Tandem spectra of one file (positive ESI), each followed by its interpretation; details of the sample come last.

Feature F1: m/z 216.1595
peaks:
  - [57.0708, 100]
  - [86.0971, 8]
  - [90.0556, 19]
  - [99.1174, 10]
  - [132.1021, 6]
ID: Small ions: 132.1021 C6H14NO2+, 99.1174 C7H15+, 90.0556 C3H8NO2+. Retention time: 168 s.

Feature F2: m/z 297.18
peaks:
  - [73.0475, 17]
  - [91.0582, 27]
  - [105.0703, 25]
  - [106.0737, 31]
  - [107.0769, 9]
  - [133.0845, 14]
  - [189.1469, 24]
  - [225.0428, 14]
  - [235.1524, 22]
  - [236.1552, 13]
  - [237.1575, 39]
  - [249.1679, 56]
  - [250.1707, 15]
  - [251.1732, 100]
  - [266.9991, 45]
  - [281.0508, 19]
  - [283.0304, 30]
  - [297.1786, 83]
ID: Small ions: 105.0703 C8H9+. Retention time: 170 s.

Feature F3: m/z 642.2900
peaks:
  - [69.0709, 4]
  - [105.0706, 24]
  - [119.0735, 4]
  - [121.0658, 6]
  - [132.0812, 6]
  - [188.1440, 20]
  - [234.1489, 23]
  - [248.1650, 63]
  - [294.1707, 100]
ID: Small ions: 132.0812 C9H10N+, 105.0706 C8H9+. Retention time: 171 s.

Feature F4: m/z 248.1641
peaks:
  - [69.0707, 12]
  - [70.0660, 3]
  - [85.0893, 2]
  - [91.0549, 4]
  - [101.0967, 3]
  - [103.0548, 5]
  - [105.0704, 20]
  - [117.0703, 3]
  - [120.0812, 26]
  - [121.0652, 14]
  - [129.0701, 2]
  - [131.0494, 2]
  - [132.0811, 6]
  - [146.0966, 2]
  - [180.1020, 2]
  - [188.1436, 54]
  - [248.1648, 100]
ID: Small ions: 121.0652 C8H9O+, 120.0812 C8H10N+, 105.0704 C8H9+. Retention time: 175 s.

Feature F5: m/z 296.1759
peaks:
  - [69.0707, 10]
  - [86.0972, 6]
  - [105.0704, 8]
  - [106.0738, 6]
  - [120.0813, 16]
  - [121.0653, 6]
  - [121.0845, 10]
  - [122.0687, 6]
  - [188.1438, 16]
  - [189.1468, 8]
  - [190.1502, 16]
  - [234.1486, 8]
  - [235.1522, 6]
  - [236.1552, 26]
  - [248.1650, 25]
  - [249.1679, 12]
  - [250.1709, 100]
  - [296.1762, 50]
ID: Small ions: 121.0653 C8H9O+, 120.0813 C8H10N+, 105.0704 C8H9+. Retention time: 177 s.

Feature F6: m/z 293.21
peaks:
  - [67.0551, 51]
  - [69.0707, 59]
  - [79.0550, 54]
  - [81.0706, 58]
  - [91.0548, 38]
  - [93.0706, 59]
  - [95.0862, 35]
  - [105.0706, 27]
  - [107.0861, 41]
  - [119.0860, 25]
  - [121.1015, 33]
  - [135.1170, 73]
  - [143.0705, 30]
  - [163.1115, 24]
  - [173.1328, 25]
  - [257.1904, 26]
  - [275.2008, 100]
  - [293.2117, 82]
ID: Small ions: 135.1170 C10H15+, 107.0861 C8H11+, 93.0706 C7H9+. Retention time: 178 s.

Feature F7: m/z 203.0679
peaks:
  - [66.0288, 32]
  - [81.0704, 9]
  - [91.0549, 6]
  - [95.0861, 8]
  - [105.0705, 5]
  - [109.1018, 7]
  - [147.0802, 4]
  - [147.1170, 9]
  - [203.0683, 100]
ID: Small ions: 95.0861 C7H11+, 91.0549 C7H7+, 81.0704 C6H9+. Retention time: 180 s.

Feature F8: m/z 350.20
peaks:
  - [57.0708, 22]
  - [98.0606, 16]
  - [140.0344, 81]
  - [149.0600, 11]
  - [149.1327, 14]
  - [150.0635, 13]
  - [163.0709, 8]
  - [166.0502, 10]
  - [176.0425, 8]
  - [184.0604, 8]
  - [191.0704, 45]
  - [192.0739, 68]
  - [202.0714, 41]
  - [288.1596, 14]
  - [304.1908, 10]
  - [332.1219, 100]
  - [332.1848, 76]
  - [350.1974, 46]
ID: Small ions: 149.1327 C11H17+, 140.0344 C6H6NO3+, 98.0606 C5H8NO+. Retention time: 180 s.

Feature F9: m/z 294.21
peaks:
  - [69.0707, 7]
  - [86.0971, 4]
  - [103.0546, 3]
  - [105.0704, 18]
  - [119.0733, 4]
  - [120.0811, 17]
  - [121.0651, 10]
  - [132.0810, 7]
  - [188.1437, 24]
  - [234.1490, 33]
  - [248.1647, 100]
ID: No confident match or formula. Retention time: 181 s.

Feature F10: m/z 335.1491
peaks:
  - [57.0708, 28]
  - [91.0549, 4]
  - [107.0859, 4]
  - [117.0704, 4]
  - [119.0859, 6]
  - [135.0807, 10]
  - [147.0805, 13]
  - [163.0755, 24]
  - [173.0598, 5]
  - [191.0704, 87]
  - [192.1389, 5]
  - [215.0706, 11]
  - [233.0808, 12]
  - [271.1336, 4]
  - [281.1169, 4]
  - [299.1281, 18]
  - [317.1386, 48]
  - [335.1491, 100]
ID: Small ions: 147.0805 C10H11O+, 135.0807 C9H11O+, 119.0859 C9H11+. Retention time: 182 s.

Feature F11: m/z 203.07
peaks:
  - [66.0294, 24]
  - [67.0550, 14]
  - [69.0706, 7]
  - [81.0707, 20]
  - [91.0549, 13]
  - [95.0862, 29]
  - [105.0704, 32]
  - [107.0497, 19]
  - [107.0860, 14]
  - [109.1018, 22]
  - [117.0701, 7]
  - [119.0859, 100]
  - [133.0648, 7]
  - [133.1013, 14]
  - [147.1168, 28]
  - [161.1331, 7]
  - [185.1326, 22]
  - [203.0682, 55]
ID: Small ions: 119.0859 C9H11+, 105.0704 C8H9+, 95.0862 C7H11+. Retention time: 182 s.

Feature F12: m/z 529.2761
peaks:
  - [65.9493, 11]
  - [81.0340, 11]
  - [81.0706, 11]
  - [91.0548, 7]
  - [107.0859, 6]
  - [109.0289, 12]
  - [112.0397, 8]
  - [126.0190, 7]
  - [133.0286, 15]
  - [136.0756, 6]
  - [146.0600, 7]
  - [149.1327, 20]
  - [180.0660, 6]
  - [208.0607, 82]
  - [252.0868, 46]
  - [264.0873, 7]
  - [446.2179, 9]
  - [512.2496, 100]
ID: Small ions: 149.1327 C11H17+, 109.0289 C6H5O2+, 81.0340 C5H5O+. Retention time: 183 s.

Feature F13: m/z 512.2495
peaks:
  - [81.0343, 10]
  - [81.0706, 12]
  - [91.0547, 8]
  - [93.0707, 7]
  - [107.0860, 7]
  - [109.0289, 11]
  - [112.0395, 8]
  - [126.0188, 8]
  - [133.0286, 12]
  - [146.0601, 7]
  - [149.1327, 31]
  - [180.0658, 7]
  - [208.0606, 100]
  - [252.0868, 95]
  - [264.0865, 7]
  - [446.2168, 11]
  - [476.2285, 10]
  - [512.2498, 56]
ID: Small ions: 149.1327 C11H17+, 109.0289 C6H5O2+, 91.0547 C7H7+. Retention time: 183 s.

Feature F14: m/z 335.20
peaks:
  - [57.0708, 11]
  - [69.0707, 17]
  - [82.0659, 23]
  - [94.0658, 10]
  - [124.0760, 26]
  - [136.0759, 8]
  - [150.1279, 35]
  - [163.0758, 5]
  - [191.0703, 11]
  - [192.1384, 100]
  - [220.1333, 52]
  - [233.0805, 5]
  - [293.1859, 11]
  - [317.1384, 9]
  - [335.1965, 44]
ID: Small ions: 150.1279 C10H16N+, 124.0760 C7H10NO+, 94.0658 C6H8N+. Retention time: 184 s.

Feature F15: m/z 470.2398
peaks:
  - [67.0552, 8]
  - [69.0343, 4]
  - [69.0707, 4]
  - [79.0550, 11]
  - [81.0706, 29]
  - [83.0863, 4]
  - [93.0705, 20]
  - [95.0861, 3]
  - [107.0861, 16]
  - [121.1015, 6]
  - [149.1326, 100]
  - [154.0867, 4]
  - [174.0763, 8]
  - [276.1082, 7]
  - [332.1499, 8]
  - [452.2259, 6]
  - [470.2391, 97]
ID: Small ions: 149.1326 C11H17+, 107.0861 C8H11+, 93.0705 C7H9+. Retention time: 184 s.

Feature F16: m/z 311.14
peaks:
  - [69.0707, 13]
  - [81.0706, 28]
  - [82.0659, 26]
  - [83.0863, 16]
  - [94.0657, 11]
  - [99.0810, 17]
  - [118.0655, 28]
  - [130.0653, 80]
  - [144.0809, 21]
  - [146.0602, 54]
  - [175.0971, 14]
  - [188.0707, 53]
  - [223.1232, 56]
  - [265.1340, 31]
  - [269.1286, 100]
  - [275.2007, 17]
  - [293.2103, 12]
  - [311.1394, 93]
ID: Small ions: 144.0809 C10H10N+, 130.0653 C9H8N+, 118.0655 C8H8N+. Retention time: 188 s.

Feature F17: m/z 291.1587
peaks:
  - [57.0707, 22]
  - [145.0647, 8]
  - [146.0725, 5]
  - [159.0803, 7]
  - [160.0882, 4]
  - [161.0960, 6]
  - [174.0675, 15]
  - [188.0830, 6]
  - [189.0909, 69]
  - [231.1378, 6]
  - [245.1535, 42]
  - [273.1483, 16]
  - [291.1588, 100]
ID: Small ions: 161.0960 C11H13O+, 145.0647 C10H9O+. Retention time: 193 s.

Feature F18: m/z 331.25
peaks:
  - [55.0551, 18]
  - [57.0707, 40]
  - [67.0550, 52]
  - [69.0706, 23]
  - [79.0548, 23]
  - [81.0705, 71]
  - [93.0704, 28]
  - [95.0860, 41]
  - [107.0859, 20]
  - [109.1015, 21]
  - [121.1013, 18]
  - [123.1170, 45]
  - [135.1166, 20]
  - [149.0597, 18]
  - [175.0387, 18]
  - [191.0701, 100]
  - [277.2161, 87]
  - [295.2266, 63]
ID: Small ions: 123.1170 C9H15+, 95.0860 C7H11+, 81.0705 C6H9+. Retention time: 193 s.

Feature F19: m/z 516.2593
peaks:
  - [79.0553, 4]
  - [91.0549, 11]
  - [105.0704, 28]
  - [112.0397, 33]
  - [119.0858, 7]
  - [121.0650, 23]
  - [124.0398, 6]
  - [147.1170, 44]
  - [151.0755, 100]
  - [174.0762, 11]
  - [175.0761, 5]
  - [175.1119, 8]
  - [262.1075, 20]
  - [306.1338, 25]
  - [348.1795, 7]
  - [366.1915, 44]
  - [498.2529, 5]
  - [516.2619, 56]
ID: Small ions: 147.1170 C11H15+, 112.0397 C5H6NO2+, 105.0704 C8H9+. Retention time: 197 s.

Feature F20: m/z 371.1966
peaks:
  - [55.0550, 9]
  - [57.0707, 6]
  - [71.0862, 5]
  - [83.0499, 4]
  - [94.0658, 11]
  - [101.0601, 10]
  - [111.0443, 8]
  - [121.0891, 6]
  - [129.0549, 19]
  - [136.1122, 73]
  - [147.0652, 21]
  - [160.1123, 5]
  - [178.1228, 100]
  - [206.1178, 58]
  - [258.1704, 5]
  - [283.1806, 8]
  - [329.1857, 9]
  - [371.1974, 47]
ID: Small ions: 147.0652 C6H11O4+, 136.1122 C9H14N+, 129.0549 C6H9O3+. Retention time: 197 s.

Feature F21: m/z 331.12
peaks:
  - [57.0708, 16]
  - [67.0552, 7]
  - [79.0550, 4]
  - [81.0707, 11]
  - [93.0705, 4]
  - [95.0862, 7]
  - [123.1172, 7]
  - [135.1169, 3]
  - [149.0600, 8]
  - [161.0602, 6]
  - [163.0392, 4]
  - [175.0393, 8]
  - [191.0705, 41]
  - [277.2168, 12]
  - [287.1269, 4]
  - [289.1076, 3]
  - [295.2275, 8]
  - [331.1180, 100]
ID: Small ions: 123.1172 C9H15+, 95.0862 C7H11+, 93.0705 C7H9+. Retention time: 197 s.

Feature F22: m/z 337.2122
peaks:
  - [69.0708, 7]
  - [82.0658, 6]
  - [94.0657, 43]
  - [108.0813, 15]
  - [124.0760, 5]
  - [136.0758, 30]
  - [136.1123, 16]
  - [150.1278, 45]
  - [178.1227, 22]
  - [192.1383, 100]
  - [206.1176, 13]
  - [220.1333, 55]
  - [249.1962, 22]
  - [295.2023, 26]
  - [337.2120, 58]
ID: Small ions: 150.1278 C10H16N+, 136.0758 C8H10NO+, 94.0657 C6H8N+. Retention time: 199 s.

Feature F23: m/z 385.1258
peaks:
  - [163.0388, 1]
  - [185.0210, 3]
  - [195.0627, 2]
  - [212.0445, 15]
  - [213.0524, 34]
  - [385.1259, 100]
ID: Not annotated. Retention time: 199 s.

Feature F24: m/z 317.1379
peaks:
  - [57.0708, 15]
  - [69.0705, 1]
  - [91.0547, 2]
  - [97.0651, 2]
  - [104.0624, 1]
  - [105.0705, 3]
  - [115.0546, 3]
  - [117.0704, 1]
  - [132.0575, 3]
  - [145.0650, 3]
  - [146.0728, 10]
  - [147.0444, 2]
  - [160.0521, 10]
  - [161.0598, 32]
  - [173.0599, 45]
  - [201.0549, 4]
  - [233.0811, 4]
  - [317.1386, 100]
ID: Small ions: 115.0546 C9H7+, 105.0705 C8H9+. Retention time: 201 s.

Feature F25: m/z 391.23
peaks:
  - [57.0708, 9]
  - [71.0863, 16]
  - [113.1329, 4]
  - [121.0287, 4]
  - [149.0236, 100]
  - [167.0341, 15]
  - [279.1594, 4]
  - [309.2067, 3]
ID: Unknown. Retention time: 205 s.

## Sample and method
Organism: Nigrospora oryzae
Mass spectrometer: Q Exactive Plus
Preparation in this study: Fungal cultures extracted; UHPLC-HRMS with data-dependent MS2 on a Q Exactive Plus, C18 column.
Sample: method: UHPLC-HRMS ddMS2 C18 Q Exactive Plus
Study: environmental fungi dataset 01
